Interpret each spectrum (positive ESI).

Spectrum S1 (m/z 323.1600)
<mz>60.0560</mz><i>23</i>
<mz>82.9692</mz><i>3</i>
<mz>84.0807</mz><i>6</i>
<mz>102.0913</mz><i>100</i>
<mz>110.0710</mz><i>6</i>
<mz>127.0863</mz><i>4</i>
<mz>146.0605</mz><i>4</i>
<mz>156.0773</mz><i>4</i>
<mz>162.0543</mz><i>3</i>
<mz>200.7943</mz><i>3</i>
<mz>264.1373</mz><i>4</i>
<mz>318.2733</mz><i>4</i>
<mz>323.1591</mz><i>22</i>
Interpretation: By mass alone: 110.0710 C5H8N3+, 102.0913 C5H12NO+, 84.0807 C5H10N+. Formula: undetermined. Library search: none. Elutes at 0.8 min.

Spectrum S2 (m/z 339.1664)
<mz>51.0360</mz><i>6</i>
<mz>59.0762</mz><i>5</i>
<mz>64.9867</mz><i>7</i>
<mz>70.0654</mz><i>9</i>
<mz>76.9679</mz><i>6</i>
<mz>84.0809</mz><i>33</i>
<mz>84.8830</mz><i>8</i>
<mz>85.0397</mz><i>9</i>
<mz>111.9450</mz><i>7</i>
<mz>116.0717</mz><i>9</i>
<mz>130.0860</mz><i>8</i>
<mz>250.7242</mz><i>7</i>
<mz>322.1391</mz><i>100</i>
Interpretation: Losses from the precursor: NH3 to 322.1391. Candidate ion formulas, none certain: C15H23N4O5+ 0.75. Top candidate: [M+H]+ of C15H22N4O5. Under C15H23N4O5+: main product ions: 322.1391 C15H20N3O5+, 130.0860 C6H12NO2+, 85.0397 C3H5N2O+, 84.0809 C5H10N+, 70.0654 C4H8N+, 64.9867 HO4+. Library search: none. Elutes at 2.3 min.

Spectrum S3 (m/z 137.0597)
<mz>56.9653</mz><i>5</i>
<mz>67.0545</mz><i>22</i> "C5H7+"
<mz>69.0337</mz><i>7</i> "C4H5O+"
<mz>78.9500</mz><i>5</i>
<mz>79.0543</mz><i>7</i> "C6H7+"
<mz>81.0335</mz><i>8</i> "C5H5O+"
<mz>81.0700</mz><i>20</i> "C6H9+"
<mz>82.0648</mz><i>5</i>
<mz>91.0542</mz><i>50</i> "C7H7+"
<mz>95.0492</mz><i>24</i> "C6H7O+"
<mz>95.0855</mz><i>8</i>
<mz>96.0443</mz><i>19</i>
<mz>109.0647</mz><i>19</i> "C7H9O+"
<mz>109.1013</mz><i>19</i>
<mz>114.9707</mz><i>54</i>
<mz>119.0492</mz><i>27</i> "C8H7O+"
<mz>122.0361</mz><i>17</i> "C7H6O2+•"
<mz>137.0597</mz><i>100</i> "precursor"
Interpretation: The ion is C8H9O2+. Elutes at 2.5 min.

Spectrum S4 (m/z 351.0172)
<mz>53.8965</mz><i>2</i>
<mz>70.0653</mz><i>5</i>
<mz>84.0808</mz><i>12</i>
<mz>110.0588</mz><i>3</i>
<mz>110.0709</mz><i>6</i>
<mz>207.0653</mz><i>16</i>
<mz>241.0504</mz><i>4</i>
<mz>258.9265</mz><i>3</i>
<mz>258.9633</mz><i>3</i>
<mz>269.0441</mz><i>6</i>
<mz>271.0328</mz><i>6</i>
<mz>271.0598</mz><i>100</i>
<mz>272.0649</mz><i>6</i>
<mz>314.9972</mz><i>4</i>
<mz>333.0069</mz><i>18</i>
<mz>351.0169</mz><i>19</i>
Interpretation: Losses from the precursor: H2O to 333.0069, SO3 to 271.0598. By mass alone: 110.0709 C5H8N3+, 84.0808 C5H10N+, 70.0653 C4H8N+. Formula: undetermined. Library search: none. Elutes at 2.7 min.

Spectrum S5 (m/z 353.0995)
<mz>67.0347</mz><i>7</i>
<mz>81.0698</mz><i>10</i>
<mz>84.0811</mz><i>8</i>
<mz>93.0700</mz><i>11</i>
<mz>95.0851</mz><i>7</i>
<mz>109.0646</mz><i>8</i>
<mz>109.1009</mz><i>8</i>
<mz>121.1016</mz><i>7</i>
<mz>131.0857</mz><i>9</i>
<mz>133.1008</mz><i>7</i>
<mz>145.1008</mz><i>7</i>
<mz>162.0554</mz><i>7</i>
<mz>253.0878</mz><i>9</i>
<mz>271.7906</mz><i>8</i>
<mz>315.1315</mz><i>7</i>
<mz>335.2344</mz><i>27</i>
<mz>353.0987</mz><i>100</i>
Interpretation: By mass alone: 145.1008 C11H13+, 133.1008 C10H13+, 131.0857 C10H11+, 121.1016 C9H13+, 109.1009 C8H13+, 109.0646 C7H9O+, 95.0851 C7H11+, 93.0700 C7H9+, 84.0811 C5H10N+, 81.0698 C6H9+. Commonly read as 84.0811 (lysine or pipecolate immonium), though other structures fit. Formula: undetermined. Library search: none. Elutes at 3.9 min.

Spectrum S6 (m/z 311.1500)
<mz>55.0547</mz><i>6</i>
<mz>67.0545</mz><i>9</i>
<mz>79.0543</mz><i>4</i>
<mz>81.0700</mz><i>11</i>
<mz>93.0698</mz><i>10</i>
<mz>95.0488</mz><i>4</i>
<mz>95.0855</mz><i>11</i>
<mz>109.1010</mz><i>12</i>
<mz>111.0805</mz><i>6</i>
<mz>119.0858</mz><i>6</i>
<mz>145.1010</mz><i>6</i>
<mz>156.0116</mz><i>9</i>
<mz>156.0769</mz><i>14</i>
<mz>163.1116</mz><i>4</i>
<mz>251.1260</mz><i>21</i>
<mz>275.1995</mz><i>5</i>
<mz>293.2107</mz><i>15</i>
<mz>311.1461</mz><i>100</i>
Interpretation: The ion at 156.0769 would be the monomer if this is a proton-bound dimer. By mass alone: 163.1116 C11H15O+, 145.1010 C11H13+, 119.0858 C9H11+, 111.0805 C7H11O+, 109.1010 C8H13+, 95.0855 C7H11+, 93.0698 C7H9+, 81.0700 C6H9+, 79.0543 C6H7+, 67.0545 C5H7+, 55.0547 C4H7+. Formula: undetermined. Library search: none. Elutes at 4.2 min.

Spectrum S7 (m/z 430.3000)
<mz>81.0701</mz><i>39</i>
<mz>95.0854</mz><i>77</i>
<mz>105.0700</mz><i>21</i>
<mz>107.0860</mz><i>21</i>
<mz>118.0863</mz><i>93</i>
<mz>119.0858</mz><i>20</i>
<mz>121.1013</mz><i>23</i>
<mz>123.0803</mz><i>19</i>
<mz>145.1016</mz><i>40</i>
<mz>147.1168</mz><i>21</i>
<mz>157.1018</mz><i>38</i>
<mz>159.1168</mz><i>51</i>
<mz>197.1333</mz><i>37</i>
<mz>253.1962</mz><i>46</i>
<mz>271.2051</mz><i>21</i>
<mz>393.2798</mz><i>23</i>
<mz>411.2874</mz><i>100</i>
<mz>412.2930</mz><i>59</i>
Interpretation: By mass alone: 159.1168 C12H15+, 157.1018 C12H13+, 147.1168 C11H15+, 145.1016 C11H13+, 123.0803 C8H11O+, 121.1013 C9H13+, 119.0858 C9H11+, 118.0863 C5H12NO2+, 107.0860 C8H11+, 105.0700 C8H9+, 95.0854 C7H11+, 81.0701 C6H9+. Formula: undetermined. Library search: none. Elutes at 4.3 min.

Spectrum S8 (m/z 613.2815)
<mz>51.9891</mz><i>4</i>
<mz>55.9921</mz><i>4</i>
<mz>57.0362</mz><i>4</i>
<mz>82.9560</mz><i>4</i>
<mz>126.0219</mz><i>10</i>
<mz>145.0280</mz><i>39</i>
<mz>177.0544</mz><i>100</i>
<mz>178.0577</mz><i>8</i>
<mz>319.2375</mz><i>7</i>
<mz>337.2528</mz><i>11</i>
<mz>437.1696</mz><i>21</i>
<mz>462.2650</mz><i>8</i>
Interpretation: Candidate ion formulas, none certain: C26H49N2O10S2+ 0.15. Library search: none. Elutes at 4.7 min.

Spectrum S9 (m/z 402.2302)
<mz>67.0543</mz><i>27</i> "C5H7+"
<mz>69.0702</mz><i>10</i> "C5H9+"
<mz>81.0700</mz><i>34</i> "C6H9+"
<mz>83.0855</mz><i>32</i> "C6H11+"
<mz>93.0699</mz><i>34</i> "C7H9+"
<mz>95.0853</mz><i>34</i> "C7H11+"
<mz>97.1009</mz><i>33</i> "C7H13+"
<mz>107.0852</mz><i>27</i> "C8H11+"
<mz>109.1010</mz><i>14</i> "C8H13+"
<mz>121.1009</mz><i>39</i> "C9H13+"
<mz>123.1161</mz><i>7</i> "C9H15+"
<mz>126.0220</mz><i>47</i> "C2H8NO3S+"
<mz>133.1010</mz><i>15</i> "C10H13+"
<mz>135.1166</mz><i>29</i> "C10H15+"
<mz>161.1321</mz><i>7</i> "C12H17+"
<mz>277.2158</mz><i>100</i> "C18H29O2+"
<mz>278.2191</mz><i>12</i>
<mz>402.2277</mz><i>9</i> "precursor"
Interpretation: Tentatively the lipid FA 18:3;O amide of taurine (C20H35NO5S, [M+H]+). Elutes at 5.3 min.

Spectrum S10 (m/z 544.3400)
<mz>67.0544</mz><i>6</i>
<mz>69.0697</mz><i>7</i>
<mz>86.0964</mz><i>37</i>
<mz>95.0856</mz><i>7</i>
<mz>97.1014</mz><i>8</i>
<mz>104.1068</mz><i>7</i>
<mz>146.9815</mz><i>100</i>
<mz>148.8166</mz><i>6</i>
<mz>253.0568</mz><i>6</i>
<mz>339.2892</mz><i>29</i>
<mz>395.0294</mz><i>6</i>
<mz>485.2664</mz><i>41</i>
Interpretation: Losses from the precursor: C3H9N to 485.2664. By mass alone: 104.1068 C5H14NO+, 97.1014 C7H13+, 95.0856 C7H11+, 86.0964 C5H12N+, 69.0697 C5H9+, 67.0544 C5H7+. Commonly read as 86.0964 (leucine or isoleucine immonium), though other structures fit. Formula: undetermined. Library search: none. Elutes at 6.3 min.

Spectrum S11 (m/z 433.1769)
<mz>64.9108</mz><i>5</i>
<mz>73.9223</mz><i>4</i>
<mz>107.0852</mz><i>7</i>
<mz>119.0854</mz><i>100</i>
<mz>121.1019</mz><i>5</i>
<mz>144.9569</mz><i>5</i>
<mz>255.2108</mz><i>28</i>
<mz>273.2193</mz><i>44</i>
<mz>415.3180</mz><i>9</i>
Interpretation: By mass alone: 119.0854 C9H11+, 107.0852 C8H11+. Formula: undetermined. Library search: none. Elutes at 6.6 min.

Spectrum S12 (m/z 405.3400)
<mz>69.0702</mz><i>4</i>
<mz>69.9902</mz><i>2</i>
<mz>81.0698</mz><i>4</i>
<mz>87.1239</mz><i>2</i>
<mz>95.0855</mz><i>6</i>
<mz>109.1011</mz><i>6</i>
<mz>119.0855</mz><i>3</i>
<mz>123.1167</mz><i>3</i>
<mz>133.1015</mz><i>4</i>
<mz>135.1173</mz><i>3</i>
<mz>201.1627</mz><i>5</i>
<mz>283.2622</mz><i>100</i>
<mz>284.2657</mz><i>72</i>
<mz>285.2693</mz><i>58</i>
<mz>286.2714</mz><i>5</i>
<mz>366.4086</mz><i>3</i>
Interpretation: By mass alone: 109.1011 C8H13+, 95.0855 C7H11+. Formula: undetermined. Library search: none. Elutes at 6.7 min.

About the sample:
Organism or sample type: Mus musculus
Mass spectrometer: Q Exactive
Preparation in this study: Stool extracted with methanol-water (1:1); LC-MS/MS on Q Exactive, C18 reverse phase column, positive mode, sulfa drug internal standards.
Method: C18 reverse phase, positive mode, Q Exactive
Strain: C57BL/6N
Treatment: BBS (control)
Latitude and longitude as deposited: 42.06 N, 87.67 W
Time: post stress
Extract: methanol-water (1:1)
Sleep: ad libitum
Material: stool
Project: ONR Primary - Stool
